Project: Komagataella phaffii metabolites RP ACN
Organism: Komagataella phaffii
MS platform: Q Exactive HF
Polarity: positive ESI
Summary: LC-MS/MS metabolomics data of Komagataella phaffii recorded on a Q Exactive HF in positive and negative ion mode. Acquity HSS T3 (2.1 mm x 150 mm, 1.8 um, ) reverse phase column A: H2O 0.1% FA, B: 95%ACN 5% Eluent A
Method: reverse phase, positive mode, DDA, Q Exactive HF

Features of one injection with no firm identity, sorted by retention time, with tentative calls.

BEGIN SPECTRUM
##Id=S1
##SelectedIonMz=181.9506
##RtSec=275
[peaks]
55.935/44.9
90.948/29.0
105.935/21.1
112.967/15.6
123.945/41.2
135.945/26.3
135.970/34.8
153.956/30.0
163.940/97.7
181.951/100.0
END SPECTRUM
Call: Reads as inorganic or metal-containing ion.

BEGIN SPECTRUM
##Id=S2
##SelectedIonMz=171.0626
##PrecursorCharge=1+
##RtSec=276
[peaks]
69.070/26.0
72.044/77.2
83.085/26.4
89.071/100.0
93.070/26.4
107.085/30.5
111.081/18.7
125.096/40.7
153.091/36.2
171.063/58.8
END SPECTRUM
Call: Ion C6H12NaO4+, likely [M+Na]+ of C6H12O4; structure open.

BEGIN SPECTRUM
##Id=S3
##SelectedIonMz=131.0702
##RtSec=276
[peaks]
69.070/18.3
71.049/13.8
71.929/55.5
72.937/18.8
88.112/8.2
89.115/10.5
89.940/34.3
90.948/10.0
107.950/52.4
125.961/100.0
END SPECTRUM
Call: Reads as inorganic or metal-containing ion.

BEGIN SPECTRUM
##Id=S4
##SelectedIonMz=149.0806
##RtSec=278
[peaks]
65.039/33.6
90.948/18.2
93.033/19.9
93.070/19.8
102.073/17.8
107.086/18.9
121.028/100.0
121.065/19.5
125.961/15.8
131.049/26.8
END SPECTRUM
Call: Ion C6H13O4+, likely [M+H]+ of C6H12O4; structure open.

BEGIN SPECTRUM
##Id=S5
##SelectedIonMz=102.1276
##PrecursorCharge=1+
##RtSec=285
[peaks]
57.070/1.4 C4H9+
58.065/6.5 C3H8N+
60.044/1.7
60.081/1.3 C3H10N+
72.081/2.8 C4H10N+
74.060/5.7
74.096/17.8 C4H12N+
85.028/1.5
97.007/2.0
102.128/100.0 precursor
END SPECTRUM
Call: Ion C6H16N+, likely [M+H]+ of C6H15N; structure open.
Structure candidates for C6H15N [M+H]+, most likely first: Triethylamine, CCN(CC)CC (0.49) | other (0.51)

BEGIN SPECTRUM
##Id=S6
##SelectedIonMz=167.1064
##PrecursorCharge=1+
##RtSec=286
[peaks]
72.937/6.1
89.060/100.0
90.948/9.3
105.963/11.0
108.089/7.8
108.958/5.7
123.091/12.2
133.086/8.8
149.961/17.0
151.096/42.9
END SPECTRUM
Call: Ion C10H15O2+, likely [M+H]+ of C10H14O2; structure open.
Structure candidates for C10H14O2 [M+H]+, most likely first: 2-phenylmethoxypropan-1-ol, CC(CO)OCc1ccccc1 (0.13) | 1-phenylmethoxypropan-2-ol, CC(O)COCc1ccccc1 (0.04) | other (0.83)

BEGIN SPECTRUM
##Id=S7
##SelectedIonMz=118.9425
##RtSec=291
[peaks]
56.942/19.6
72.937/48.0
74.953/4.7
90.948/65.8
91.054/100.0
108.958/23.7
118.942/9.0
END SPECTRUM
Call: Reads as iron adduct ion (FeCH3O3+).

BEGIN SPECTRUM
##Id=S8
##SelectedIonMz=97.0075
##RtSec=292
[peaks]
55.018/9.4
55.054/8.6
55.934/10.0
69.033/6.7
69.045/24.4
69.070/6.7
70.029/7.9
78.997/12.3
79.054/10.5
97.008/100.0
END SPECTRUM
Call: Mass differences fit H2O to 78.997.

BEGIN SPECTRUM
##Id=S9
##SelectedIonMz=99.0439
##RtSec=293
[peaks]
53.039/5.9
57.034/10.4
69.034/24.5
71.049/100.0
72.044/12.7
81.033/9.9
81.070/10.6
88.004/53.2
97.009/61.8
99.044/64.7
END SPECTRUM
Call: Ion C5H7O2+, likely [M+H]+ of C5H6O2; structure open.

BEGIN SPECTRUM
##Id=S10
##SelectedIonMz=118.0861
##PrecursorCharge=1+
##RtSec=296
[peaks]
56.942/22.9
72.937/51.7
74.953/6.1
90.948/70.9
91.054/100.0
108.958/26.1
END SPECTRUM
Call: Best ion formula, uncertain: C5H12NO2+. Some main peaks are unassigned, so the spectrum may be mixed.

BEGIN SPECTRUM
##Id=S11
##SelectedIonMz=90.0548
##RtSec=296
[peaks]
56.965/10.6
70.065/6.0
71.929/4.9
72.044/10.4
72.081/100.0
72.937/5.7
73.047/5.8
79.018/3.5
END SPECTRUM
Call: Composition C3H8NO2+; not identified further.

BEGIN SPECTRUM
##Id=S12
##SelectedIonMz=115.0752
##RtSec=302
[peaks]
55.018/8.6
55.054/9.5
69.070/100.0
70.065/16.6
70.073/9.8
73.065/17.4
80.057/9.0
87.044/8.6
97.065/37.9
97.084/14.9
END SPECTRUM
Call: Mass differences fit H2O to 97.065, C2H2O to 73.065, CH2O2 to 69.070. Small ions: 97.065 C6H9O+, 87.044 C4H7O2+, 73.065 C4H9O+, 70.065 C4H8N+, 69.070 C5H9+, 55.054 C4H7+, 55.018 C3H3O+. Possible markers: 70.065 (proline immonium).

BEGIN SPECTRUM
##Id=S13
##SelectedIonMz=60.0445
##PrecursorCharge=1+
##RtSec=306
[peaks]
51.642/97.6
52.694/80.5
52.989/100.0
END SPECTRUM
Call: Composition C2H6NO+; not identified further. May be an in-source fragment. Some main peaks are unassigned, so the spectrum may be mixed.

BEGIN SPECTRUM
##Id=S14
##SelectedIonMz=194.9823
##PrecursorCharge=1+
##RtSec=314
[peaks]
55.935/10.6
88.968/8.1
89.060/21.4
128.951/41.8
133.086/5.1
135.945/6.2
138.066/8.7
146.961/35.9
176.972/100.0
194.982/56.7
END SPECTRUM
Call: Reads as inorganic or metal-containing ion.

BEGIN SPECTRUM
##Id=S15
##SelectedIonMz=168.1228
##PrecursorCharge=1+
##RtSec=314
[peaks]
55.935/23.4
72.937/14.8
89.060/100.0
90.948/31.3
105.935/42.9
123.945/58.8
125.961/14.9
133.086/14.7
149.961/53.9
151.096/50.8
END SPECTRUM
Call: Tentatively Triethylene glycol, OCCOCCOCCO or a related isomer (C6H14O4, [M+NH4]+). Some main peaks are unassigned, so the spectrum may be mixed.

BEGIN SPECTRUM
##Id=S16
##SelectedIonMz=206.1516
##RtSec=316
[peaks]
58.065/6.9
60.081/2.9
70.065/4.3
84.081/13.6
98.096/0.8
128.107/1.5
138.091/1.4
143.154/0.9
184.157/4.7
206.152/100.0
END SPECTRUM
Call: Small ions: 143.154 C8H19N2+, 128.107 C7H14NO+, 98.096 C6H12N+, 84.081 C5H10N+, 70.065 C4H8N+, 60.081 C3H10N+, 58.065 C3H8N+. Possible markers: 84.081 (lysine or pipecolate immonium), 70.065 (proline immonium).

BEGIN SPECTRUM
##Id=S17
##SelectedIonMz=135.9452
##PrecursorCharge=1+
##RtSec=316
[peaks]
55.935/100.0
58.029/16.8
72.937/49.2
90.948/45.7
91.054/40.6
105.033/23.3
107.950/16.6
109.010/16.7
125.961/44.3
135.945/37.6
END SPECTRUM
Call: Reads as inorganic or metal-containing ion.

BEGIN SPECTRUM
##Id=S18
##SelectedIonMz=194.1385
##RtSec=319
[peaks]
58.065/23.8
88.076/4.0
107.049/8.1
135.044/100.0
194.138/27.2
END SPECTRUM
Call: Small ions: 58.065 C3H8N+.

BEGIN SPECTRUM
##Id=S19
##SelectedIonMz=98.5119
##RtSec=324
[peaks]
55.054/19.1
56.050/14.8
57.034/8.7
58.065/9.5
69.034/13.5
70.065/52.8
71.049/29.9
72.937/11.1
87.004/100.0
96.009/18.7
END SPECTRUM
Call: No confident match or formula.

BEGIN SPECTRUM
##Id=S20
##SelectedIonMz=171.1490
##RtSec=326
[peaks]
72.044/42.8 C3H6NO+
83.085/13.2 C6H11+
89.071/55.1 C3H9N2O+
97.008/19.7
107.085/12.5 C8H11+
120.023/11.5
125.096/17.6 C8H13O+
148.018/22.6
153.091/14.3
171.149/100.0 precursor
END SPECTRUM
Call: Ion C9H19N2O+, likely [M+H]+ of C9H18N2O; structure open.
Structure candidates for C9H18N2O [M+H]+, most likely first: 3-Cyclohexyl-1,1-dimethylurea, CN(C)C(=O)NC1CCCCC1 (0.31) | other (0.69)

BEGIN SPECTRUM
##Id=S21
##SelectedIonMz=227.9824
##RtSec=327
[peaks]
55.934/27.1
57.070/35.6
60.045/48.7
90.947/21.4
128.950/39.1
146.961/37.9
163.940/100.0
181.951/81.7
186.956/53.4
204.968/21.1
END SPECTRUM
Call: Reads as inorganic or metal-containing ion.

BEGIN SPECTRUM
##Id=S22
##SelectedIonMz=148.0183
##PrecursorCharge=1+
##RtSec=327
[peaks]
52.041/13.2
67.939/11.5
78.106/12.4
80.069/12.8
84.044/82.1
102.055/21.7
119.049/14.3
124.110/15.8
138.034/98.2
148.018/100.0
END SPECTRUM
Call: No annotation.

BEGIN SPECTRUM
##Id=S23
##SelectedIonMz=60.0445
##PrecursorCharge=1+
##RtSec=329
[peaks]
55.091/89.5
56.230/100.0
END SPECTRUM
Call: Composition C2H6NO+; not identified further. May be an in-source fragment. Some main peaks are unassigned, so the spectrum may be mixed.

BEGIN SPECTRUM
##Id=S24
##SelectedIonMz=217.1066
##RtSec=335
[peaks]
55.054/8.5 C4H7+
83.049/27.9 C5H7O+
89.060/15.0 C4H9O2+
101.060/17.0 C5H9O2+
111.044/52.1 C6H7O2+
129.054/23.0 C6H9O3+
155.070/91.2 C8H11O3+
173.081/100.0 C8H13O4+
199.096/9.1 C10H15O4+
217.107/87.1 precursor
END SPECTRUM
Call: Tentatively Lactone G (AA-DEG), O=C1CCCCC(=O)OCCOCCO1 (C10H16O5, [M+H]+).
Structure candidates for C10H16O5 [M+H]+, most likely first: Lactone G (AA-DEG), O=C1CCCCC(=O)OCCOCCO1 (0.62) | other (0.38)

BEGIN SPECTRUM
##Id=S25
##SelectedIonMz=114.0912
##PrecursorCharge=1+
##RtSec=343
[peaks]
60.044/23.0 C2H6NO+
70.065/100.0 C4H8N+
72.044/6.0 C3H6NO+
74.060/9.4 C3H8NO+
74.096/9.9
74.937/23.3
81.077/4.2
88.076/8.6 C4H10NO+
92.948/13.3
98.060/5.3 C5H8NO+
END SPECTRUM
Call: Ion C6H12NO+, likely [M+H]+ of C6H11NO; structure open.
Structure candidates for C6H11NO [M+H]+, most likely first: 2,4,5-trimethyl-2,5-dihydro-1,3-oxazole, CC1=NC(C)OC1C (0.20) | other (0.80)

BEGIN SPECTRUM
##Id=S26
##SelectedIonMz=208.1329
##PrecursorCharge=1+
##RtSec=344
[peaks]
58.065/8.3 C3H8N+
60.081/6.1 C3H10N+
84.960/5.4
107.049/13.4 C7H7O+
148.977/9.8
149.060/100.0 C9H9O2+
166.987/18.3
174.985/7.6
184.969/33.0
208.133/89.1 precursor
END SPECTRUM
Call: Best ion formula, uncertain: C12H18NO2+. The call may need more than this one scan.

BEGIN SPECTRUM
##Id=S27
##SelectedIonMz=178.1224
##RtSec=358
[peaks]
55.934/2.0
58.065/15.3 C3H8N+
88.021/1.6
89.060/1.5
91.054/14.9 C7H7+
91.057/1.9
119.049/40.2 C8H7O+
131.974/3.8
149.985/2.7
178.122/100.0 precursor
END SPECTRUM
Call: Best ion formula, uncertain: C11H16NO+. The call may need more than this one scan.
Structure candidates for C11H16NO [M]+, most likely first: (2-formylphenyl)methyl-trimethylazanium, C[N+](C)(C)Cc1ccccc1C=O (0.23) | trimethyl(phenacyl)azanium, C[N+](C)(C)CC(=O)c1ccccc1 (0.18) | other (0.59)

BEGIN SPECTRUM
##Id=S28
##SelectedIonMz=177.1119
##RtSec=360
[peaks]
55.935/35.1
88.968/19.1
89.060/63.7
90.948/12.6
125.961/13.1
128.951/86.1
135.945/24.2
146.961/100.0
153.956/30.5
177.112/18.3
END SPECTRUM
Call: Reads as inorganic or metal-containing ion.

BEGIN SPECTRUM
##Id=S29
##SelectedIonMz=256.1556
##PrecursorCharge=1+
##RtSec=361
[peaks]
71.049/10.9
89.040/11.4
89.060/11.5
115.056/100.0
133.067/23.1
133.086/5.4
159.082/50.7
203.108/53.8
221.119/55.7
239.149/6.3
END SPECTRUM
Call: Mass differences fit H2O + NH3 to 221.119. Small ions: 133.086 C6H13O3+, 89.060 C4H9O2+, 71.049 C4H7O+.

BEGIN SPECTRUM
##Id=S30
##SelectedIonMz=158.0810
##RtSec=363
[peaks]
58.065/2.3
84.044/28.0 C4H6NO+
97.008/14.1
102.091/2.7 C5H12NO+
106.992/8.3
112.076/63.2 C6H10NO+
125.002/42.8
130.086/3.8 C6H12NO2+
140.026/4.3
158.081/100.0 precursor
END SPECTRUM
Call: Ion C7H12NO3+, likely [M+H]+ of C7H11NO3; structure open.

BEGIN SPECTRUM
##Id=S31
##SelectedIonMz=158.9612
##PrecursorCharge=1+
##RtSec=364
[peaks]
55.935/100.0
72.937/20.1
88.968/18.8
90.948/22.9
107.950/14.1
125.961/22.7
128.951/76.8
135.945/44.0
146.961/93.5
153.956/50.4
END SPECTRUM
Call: Reads as inorganic or metal-containing ion.

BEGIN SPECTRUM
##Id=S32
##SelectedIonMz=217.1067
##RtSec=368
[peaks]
55.054/6.2 C4H7+
83.049/15.3 C5H7O+
89.060/10.9 C4H9O2+
101.060/9.7 C5H9O2+
111.044/36.4 C6H7O2+
129.055/15.5 C6H9O3+
155.070/63.9 C8H11O3+
173.081/62.4 C8H13O4+
199.097/7.5 C10H15O4+
217.105/100.0 precursor
END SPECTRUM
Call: Tentatively Lactone G (AA-DEG), O=C1CCCCC(=O)OCCOCCO1 (C10H16O5, [M+H]+).
Structure candidates for C10H16O5 [M+H]+, most likely first: Lactone G (AA-DEG), O=C1CCCCC(=O)OCCOCCO1 (0.62) | other (0.38)

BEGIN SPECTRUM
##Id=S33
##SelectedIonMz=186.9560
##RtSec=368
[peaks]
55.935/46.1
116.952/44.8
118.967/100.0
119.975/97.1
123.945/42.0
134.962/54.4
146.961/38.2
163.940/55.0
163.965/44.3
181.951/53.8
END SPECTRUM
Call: Reads as inorganic or metal-containing ion.

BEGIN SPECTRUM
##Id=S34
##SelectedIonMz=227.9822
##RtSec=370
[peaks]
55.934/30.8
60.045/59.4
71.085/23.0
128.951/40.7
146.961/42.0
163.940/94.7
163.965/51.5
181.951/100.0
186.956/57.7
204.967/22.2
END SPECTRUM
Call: Reads as inorganic or metal-containing ion.
